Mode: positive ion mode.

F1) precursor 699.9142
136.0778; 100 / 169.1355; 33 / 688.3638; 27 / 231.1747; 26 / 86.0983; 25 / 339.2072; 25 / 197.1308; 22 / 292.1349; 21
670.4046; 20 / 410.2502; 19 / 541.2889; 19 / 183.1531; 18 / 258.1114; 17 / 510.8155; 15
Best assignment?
Fragments with one fitting formula: 169.1355 C9H17N2O+, 86.0983 C5H12N+. Often a marker: 86.0983 (leucine or isoleucine immonium); isomers are possible. It comes off at 5.5 min.

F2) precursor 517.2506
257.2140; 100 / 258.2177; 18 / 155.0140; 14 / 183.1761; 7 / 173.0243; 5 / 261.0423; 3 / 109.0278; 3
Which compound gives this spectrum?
Candidate ion formulas, none certain: C21H41O14+ (100% of fragment height). It comes off at 5.6 min.

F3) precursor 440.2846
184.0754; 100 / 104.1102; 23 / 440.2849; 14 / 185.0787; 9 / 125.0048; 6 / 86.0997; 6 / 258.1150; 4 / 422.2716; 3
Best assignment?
Candidate ion formulas, none certain: C24H42NO4S+ (72% of fragment height). It comes off at 5.8 min.

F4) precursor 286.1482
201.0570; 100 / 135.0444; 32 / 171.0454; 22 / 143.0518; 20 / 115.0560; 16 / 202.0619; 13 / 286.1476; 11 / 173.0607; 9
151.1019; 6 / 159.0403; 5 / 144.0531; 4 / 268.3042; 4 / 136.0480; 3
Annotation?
The ion is C17H20NO3+. It comes off at 6.1 min.

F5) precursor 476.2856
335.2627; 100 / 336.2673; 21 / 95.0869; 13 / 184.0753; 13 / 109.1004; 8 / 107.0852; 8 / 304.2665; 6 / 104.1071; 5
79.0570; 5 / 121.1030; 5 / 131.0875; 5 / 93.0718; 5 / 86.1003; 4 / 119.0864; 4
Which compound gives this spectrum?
Neutral losses: C2H8NO4P to 335.2627. Fragments with one fitting formula: 104.1071 C5H14NO+, 95.0869 C7H11+. It comes off at 6.4 min.

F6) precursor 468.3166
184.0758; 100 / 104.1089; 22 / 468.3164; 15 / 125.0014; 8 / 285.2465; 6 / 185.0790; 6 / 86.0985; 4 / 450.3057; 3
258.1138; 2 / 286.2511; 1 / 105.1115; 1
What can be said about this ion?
Candidate ion formulas, none certain: C29H42NO4+ (80% of fragment height). Fragments with one fitting formula: 104.1089 C5H14NO+. Often a marker: 104.1089 (choline); isomers are possible. It comes off at 6.4 min.

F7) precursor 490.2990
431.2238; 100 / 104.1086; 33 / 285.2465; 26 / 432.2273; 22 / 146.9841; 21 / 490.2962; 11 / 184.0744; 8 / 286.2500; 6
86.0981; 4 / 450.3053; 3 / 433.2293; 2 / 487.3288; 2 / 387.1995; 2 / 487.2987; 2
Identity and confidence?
Neutral losses: C3H9N to 431.2238. Fragments with one fitting formula: 104.1086 C5H14NO+. Often a marker: 104.1086 (choline); isomers are possible. It comes off at 6.4 min.

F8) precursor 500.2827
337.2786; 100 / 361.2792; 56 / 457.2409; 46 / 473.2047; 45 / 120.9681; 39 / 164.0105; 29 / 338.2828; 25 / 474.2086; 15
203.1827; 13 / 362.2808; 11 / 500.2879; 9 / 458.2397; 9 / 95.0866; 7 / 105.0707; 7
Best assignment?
Tentative composition C23H44NNaO7P+. It comes off at 6.7 min.

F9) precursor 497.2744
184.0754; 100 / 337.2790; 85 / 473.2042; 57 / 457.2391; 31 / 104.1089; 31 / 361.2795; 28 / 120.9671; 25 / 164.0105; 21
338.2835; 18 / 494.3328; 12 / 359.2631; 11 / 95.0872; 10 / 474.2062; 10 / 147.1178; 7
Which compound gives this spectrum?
Fragments with one fitting formula: 104.1089 C5H14NO+, 95.0872 C7H11+. Often a marker: 104.1089 (choline); isomers are possible. It comes off at 6.7 min.

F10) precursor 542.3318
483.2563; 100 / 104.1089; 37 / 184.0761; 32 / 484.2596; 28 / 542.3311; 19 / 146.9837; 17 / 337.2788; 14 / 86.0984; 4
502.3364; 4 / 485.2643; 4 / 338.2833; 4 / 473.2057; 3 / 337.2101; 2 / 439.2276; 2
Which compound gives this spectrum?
A weak lead: LPC 20:5, C28H48NO7P, [M+H]+. This scan alone may not settle the call. It comes off at 6.8 min.
Peak formulas, by exact mass: 483.2563: C25H40O7P+ (loss of C3H9N) | 184.0761: C12H10NO+ | 146.9837: C4H4O4P+ | 104.1089: C5H14NO+

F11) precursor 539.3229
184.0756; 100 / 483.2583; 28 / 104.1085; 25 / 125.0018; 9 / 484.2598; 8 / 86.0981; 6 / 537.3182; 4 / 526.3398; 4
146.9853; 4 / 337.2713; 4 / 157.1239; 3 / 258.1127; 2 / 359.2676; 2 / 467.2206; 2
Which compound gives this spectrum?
Neutral losses: C4H8 to 483.2583. Fragments with one fitting formula: 104.1085 C5H14NO+, 86.0981 C5H12N+. Often a marker: 104.1085 (choline); isomers are possible. It comes off at 6.8 min.

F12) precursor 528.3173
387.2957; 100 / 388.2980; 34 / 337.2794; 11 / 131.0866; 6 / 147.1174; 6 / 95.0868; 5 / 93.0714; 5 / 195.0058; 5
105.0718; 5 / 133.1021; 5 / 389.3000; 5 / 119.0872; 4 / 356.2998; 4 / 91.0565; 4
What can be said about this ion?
Candidate ion formulas, none certain: C31H46NO4S+ (96% of fragment height). Neutral losses: C2H8NO4P to 387.2957. Fragments with one fitting formula: 95.0868 C7H11+. It comes off at 6.9 min.

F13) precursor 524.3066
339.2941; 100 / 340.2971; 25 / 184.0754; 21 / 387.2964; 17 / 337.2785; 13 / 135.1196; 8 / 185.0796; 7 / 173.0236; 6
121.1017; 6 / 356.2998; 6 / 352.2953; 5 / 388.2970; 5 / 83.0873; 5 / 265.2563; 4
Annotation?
The ion is C24H47NO9P+. It comes off at 6.9 min.

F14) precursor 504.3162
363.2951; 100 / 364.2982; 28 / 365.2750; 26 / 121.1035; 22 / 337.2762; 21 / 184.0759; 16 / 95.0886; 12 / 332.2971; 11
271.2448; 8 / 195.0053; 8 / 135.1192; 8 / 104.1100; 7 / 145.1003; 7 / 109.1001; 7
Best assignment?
The ion is C25H47NO7P+. It comes off at 7.0 min.

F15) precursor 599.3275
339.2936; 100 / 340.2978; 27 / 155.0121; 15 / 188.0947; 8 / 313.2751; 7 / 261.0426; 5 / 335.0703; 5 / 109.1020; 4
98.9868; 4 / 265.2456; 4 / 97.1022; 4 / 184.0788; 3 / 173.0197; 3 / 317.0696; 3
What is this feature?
The ion is C27H52O12P+. It comes off at 7.0 min.

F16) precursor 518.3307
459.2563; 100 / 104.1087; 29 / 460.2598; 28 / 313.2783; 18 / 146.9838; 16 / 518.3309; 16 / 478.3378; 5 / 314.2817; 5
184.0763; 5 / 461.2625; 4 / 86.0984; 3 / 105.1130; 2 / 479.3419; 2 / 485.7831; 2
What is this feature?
Neutral losses: C3H9N to 459.2563. Fragments with one fitting formula: 104.1087 C5H14NO+. Often a marker: 104.1087 (choline); isomers are possible. It comes off at 7.0 min.

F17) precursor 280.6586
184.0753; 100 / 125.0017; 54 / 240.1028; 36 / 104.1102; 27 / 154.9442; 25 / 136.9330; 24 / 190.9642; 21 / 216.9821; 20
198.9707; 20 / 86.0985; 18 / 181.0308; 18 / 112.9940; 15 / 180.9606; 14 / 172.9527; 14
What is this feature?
Likely inorganic or metal-containing ion. This scan alone may not settle the call. It comes off at 7.1 min.

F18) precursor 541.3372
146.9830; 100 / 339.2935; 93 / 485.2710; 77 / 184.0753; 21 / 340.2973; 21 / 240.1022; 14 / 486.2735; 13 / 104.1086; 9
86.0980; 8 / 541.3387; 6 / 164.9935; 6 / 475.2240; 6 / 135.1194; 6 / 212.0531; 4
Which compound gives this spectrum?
Neutral losses: C4H8 to 485.2710. Fragments with one fitting formula: 104.1086 C5H14NO+, 86.0980 C5H12N+. It comes off at 7.1 min.

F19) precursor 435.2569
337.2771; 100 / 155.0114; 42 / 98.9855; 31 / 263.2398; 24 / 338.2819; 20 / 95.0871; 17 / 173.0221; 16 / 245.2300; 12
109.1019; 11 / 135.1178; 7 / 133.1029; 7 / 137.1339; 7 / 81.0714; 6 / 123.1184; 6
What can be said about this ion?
A weak lead: LPA 18:2, C21H39O7P, [M+H]+. This scan alone may not settle the call. It comes off at 7.1 min.
Peak formulas, by exact mass: 337.2771: C21H37O3+ (loss of H3PO4) | 263.2398: C18H31O+ | 137.1339: C10H17+ | 135.1178: C10H15+ | 133.1029: C10H13+ | 123.1184: C9H15+ | 109.1019: C8H13+ | 98.9855: H4O4P+ | 95.0871: C7H11+ | 81.0714: C6H9+

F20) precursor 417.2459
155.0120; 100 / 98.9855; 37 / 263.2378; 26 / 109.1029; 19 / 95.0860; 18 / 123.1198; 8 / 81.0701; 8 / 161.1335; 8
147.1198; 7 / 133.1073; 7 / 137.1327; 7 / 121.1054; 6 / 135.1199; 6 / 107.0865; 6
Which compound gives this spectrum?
Fragments with one fitting formula: 109.1029 C8H13+, 107.0865 C8H11+, 95.0860 C7H11+. It comes off at 7.1 min.

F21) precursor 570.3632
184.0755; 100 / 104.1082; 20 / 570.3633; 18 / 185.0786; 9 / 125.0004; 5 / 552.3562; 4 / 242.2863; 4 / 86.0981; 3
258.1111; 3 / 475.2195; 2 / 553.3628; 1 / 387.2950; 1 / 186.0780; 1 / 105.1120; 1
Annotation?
Likely formula C30H52NO7P ([M+H]+, ion C30H53NO7P+). Likely class: Glycerophospholipids. It comes off at 7.1 min.
Peak formulas, by exact mass: 125.0004: C2H6O4P+ | 104.1082: C5H14NO+

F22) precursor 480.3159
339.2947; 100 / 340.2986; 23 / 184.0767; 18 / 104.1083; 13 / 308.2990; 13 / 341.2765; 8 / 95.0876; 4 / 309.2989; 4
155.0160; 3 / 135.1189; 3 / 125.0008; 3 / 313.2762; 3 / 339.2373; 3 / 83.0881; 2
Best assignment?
Neutral losses: C2H8NO4P to 339.2947. Fragments with one fitting formula: 104.1083 C5H14NO+. It comes off at 7.2 min.

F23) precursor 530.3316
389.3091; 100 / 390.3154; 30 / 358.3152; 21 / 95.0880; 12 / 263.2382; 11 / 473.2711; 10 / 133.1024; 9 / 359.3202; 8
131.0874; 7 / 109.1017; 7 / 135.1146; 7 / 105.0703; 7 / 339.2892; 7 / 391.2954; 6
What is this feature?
Tentative composition C27H49NO7P+. This scan alone may not settle the call. It comes off at 7.2 min.
Peak formulas, by exact mass: 473.2711: C24H42O7P+ (loss of C3H7N) | 391.2954: C21H44O4P+ | 389.3091: C25H41O3+ | 339.2892: C21H39O3+ | 263.2382: C18H31O+ | 133.1024: C10H13+ | 131.0874: C10H11+ | 109.1017: C8H13+ | 105.0703: C8H9+

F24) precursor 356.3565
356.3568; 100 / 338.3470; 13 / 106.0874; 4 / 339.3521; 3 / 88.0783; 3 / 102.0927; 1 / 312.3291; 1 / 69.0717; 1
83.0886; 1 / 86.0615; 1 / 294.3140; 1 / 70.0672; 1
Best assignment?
Neutral losses: H2O to 338.3470. Fragments with one fitting formula: 106.0874 C4H12NO2+, 86.0615 C4H8NO+, 69.0717 C5H9+. It comes off at 7.3 min.

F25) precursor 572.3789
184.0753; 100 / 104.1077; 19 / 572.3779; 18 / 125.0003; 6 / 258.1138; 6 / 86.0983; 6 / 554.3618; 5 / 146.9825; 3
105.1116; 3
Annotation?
Likely the lipid LPC 22:4 (C30H54NO7P, [M+H]+). This scan alone may not settle the call. It comes off at 7.3 min.
Peak formulas, by exact mass: 572.3779: C30H55NO7P+ (precursor) | 554.3618: C30H53NO6P+ (loss of H2O) | 258.1138: C15H16NO3+ | 125.0003: C2H6O4P+ | 104.1077: C5H14NO+ | 86.0983: C5H12N+

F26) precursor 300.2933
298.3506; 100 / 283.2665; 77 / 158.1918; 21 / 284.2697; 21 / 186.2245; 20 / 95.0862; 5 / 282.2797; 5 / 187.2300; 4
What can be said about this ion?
The ion is C18H38NO2+. It comes off at 7.3 min.

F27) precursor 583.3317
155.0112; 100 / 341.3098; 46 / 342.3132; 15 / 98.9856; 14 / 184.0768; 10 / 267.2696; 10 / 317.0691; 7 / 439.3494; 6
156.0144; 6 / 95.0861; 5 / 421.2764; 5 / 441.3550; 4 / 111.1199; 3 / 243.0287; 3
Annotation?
A weak lead: LPI 18:0, C27H53O12P, [M+H-H2O]+. This scan alone may not settle the call. It comes off at 7.4 min.
Peak formulas, by exact mass: 267.2696: C18H35O+ | 98.9856: H4O4P+ | 95.0861: C7H11+

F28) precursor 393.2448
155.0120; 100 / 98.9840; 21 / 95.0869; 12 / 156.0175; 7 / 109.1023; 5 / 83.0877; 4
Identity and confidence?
The ion is C19H38O6P+. It comes off at 7.4 min.

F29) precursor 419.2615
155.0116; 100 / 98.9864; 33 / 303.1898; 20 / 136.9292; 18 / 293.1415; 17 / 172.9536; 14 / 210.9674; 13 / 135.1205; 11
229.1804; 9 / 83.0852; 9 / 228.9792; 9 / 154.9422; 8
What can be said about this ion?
Tentative composition C21H40O6P+. Another ion of the same compound would help confirm this. It comes off at 7.6 min.

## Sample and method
Source given for the study: food metagenome
Acquired on: maXis
Preparation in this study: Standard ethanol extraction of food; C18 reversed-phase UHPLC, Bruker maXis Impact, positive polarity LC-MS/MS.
Method: C18 RP-UHPLC, maXis Impact, positive LC-MS/MS
Extract: ethanol
Material: Cucumber_cooked_fat_added_in_cooking
Dataset: GFOP - Food - Plate13 complex
Tags: Global FoodOmics, GFOP, food, complex foods, metabolome, microbiome
